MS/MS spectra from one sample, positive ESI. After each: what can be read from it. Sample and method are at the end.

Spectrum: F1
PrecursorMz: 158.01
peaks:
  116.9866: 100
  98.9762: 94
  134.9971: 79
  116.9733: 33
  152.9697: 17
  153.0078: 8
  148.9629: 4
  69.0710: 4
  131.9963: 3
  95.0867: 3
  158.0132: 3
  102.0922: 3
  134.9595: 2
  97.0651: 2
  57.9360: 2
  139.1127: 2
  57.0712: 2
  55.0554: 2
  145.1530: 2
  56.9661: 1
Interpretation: Likely inorganic or metal-containing ion. Retention 40.0 min.

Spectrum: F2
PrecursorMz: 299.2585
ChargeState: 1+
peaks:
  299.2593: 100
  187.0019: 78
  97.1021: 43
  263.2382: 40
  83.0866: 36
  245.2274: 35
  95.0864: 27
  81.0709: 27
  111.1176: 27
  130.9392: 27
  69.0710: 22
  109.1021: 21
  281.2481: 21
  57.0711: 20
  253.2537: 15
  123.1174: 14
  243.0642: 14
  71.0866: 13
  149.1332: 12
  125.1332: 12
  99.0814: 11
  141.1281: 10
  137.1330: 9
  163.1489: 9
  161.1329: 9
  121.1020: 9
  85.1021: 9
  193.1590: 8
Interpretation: Low-mass fragments fit 141.1281 C9H17O+, 137.1330 C10H17+, 125.1332 C9H17+, 123.1174 C9H15+, 111.1176 C8H15+, 109.1021 C8H13+, 99.0814 C6H11O+, 97.1021 C7H13+, 95.0864 C7H11+, 85.1021 C6H13+, 83.0866 C6H11+, 81.0709 C6H9+, 71.0866 C5H11+, 69.0710 C5H9+. Retention 40.4 min.

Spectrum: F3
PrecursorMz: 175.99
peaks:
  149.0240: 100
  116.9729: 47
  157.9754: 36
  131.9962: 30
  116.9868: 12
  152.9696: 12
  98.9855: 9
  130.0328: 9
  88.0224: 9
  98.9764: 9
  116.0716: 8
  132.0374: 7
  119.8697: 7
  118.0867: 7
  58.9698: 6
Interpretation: No confident match or formula. Retention 34.1 min.

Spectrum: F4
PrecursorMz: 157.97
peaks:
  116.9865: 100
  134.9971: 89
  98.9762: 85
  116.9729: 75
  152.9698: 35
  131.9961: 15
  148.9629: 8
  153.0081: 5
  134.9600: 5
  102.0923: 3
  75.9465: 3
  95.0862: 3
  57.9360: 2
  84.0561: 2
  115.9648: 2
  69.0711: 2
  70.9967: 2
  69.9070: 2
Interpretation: Likely inorganic or metal-containing ion. Retention 35.5 min.

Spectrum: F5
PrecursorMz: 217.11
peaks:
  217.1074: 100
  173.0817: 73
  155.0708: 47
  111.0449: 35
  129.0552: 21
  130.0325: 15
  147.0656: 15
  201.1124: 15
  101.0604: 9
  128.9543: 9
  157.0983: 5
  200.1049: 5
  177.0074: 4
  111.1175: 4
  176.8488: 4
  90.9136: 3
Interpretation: No annotation. Retention 36.8 min.

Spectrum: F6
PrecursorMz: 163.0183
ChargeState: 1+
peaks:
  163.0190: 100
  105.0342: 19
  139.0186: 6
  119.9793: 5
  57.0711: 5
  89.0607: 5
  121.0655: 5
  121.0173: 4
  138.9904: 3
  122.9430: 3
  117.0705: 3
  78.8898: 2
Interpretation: Unassigned. Retention 37.4 min.

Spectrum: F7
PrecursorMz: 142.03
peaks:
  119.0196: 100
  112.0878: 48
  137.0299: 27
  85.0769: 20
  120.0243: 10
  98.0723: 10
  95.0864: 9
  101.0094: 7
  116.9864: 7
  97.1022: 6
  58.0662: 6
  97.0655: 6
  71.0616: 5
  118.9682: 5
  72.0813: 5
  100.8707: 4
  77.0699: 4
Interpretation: Unassigned. Retention 33.2 min.

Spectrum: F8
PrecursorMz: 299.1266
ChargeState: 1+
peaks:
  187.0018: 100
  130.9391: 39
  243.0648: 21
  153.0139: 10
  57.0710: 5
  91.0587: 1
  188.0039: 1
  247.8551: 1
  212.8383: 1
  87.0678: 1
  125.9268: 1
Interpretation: Low-mass fragments fit 57.0710 C4H9+. Retention 39.4 min.

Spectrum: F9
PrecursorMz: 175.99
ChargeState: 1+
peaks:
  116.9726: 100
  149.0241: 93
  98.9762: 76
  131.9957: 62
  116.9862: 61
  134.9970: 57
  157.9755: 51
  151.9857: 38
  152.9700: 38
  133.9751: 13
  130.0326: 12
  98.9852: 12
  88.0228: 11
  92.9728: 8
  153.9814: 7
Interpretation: Likely inorganic or metal-containing ion. A better scan would help confirm this. Retention 37.0 min.

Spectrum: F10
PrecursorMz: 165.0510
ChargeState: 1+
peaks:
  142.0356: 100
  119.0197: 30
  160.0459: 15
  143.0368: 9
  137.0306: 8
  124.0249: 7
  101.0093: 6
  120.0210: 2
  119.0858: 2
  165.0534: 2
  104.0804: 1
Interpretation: Likely magnesium adduct ion: MgC6H9N2O2+. Retention 36.2 min.

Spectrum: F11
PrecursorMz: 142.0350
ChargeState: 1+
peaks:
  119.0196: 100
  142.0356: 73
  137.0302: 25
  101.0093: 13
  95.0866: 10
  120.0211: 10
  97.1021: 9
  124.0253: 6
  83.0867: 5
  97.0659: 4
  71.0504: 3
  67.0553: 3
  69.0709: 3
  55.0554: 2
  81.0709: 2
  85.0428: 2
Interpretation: Likely magnesium adduct ion: MgC4H8NO3+. Retention 37.8 min.

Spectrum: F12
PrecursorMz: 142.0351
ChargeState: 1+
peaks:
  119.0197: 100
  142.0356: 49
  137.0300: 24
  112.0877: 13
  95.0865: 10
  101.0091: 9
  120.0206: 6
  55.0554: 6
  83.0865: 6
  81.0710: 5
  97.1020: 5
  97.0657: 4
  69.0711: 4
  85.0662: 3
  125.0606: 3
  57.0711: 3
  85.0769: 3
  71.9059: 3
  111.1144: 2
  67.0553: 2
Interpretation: Likely magnesium adduct ion: MgC4H8NO3+. A better scan would help confirm this. Retention 40.1 min.

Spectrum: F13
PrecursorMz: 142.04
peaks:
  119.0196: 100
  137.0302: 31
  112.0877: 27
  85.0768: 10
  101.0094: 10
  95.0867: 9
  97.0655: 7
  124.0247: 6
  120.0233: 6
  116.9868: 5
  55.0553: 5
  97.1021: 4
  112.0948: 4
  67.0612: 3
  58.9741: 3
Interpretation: Unassigned. Retention 34.0 min.

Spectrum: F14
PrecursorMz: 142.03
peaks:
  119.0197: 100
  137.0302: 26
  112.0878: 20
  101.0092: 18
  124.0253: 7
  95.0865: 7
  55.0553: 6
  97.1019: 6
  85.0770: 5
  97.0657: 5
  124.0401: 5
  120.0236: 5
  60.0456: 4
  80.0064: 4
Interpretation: No confident match or formula. Retention 34.8 min.

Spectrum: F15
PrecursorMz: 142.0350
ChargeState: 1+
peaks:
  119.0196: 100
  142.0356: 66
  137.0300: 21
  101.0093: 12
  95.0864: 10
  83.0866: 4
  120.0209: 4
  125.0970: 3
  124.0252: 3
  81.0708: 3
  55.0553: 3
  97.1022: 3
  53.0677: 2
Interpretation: Likely magnesium adduct ion: MgC4H8NO3+. Retention 38.5 min.

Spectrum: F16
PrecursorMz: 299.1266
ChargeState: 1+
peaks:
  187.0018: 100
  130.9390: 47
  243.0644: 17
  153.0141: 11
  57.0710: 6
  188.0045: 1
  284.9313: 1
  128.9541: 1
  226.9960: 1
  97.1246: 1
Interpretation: Low-mass fragments fit 57.0710 C4H9+. Retention 34.8 min.

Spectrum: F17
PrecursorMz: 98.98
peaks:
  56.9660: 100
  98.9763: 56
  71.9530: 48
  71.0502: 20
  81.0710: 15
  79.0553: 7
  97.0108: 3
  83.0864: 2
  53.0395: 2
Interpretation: Likely inorganic or metal-containing ion. Retention 38.8 min.

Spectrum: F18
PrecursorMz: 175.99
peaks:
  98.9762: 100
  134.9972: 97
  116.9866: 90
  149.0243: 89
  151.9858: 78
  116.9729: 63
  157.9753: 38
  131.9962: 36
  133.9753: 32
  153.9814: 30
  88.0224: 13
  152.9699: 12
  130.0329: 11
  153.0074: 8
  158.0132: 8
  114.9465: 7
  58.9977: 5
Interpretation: Likely inorganic or metal-containing ion. Retention 37.8 min.

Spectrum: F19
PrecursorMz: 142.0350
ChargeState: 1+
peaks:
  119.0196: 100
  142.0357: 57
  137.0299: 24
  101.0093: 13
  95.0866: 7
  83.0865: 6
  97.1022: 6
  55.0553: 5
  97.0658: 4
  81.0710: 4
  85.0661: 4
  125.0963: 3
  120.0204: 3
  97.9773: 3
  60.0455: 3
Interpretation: Likely magnesium adduct ion: MgC4H8NO3+. Retention 39.1 min.

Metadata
Source: Avena barbata
Acquired on: Q Exactive
Preparation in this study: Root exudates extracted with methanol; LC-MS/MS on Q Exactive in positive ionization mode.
This injection: time: 3 weeks; extract: methanol; setting: hydroponic culture; material: root exudate; method: positive mode, MS/MS, Q Exactive
Data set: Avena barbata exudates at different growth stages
